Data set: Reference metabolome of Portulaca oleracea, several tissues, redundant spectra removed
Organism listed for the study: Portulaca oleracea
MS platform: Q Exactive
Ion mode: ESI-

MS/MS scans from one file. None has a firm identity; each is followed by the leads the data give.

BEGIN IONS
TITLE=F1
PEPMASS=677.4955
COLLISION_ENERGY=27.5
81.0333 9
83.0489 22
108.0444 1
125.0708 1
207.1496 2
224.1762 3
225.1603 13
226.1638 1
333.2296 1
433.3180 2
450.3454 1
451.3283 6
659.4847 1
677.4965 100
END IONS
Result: Tentative composition C36H65N6O6-. (p = 0.81).
Peaks:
- m/z 81.0333 C3H3N3-•
- m/z 224.1762 C12H22N3O-
- m/z 225.1603 C12H21N2O2-
- m/z 433.3180 C24H41N4O3-
- m/z 450.3454 C24H44N5O3-
- m/z 451.3283 C24H43N4O4-
- m/z 677.4965 C36H65N6O6- precursor

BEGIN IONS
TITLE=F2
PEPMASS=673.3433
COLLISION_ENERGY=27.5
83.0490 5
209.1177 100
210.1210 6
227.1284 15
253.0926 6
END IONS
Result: Probably MGDG 24:4;O4, C33H54O14, as [M-H]-. (p = 0.75).
Peaks:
- m/z 209.1177 C12H17O3-
- m/z 227.1284 C12H19O4-
- m/z 253.0926 C9H17O8-

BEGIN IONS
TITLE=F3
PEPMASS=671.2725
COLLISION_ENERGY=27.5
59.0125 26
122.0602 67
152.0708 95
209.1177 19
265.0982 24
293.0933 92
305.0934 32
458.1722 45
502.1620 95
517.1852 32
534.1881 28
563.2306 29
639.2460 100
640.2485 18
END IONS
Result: Losses from the precursor: CH4O to 639.2460. Formula candidates: C36H39N4O9-, score 0.10. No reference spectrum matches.

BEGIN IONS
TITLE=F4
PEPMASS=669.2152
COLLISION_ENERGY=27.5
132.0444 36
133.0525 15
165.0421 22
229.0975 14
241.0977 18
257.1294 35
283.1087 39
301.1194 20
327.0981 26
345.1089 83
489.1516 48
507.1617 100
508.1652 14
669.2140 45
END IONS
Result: Losses from the precursor: C6H12O6 to 489.1516, C12H20O10 to 345.1089. By mass alone: 165.0421 C6H5N4O2-, 133.0525 C6H5N4-. No confident formula. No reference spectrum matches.

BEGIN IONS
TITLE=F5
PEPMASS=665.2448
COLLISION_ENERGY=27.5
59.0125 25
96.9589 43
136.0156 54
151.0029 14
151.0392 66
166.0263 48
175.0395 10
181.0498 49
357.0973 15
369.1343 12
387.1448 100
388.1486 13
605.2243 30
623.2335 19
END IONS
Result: Losses from the precursor: C2H4O2 to 605.2243. By mass alone: 166.0263 C6H4N3O3-. No confident formula. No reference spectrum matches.

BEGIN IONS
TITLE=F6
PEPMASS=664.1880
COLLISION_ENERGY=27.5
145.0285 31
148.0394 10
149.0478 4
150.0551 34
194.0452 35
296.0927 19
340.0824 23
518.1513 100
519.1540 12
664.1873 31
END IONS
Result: Losses from the precursor: C12H20O10 to 340.0824. No confident formula. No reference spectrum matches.

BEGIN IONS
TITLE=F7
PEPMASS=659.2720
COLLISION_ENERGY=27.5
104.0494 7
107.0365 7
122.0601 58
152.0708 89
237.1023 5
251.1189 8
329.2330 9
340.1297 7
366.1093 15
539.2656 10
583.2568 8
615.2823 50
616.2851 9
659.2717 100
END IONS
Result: C35H39N4O9-; most likely C35H40N4O9 as [M-H]-. No structure assigned. (p = 0.77).
Peaks:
- m/z 107.0365 C4H3N4-
- m/z 122.0601 C5H6N4-•
- m/z 152.0708 C6H8N4O-•
- m/z 251.1189 C16H15N2O-
- m/z 340.1297 C18H18N3O4-
- m/z 366.1093 C19H16N3O5-
- m/z 583.2568 C33H35N4O6- (loss of C2H4O3)
- m/z 615.2823 C34H39N4O7- (loss of CO2)
- m/z 659.2717 C35H39N4O9- precursor

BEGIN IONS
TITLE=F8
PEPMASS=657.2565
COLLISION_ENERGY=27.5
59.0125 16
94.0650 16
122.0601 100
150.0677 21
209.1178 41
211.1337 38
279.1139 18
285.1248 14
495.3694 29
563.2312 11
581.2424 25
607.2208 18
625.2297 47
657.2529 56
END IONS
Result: Formula candidates: C35H37N4O9-, score 0.11. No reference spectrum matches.
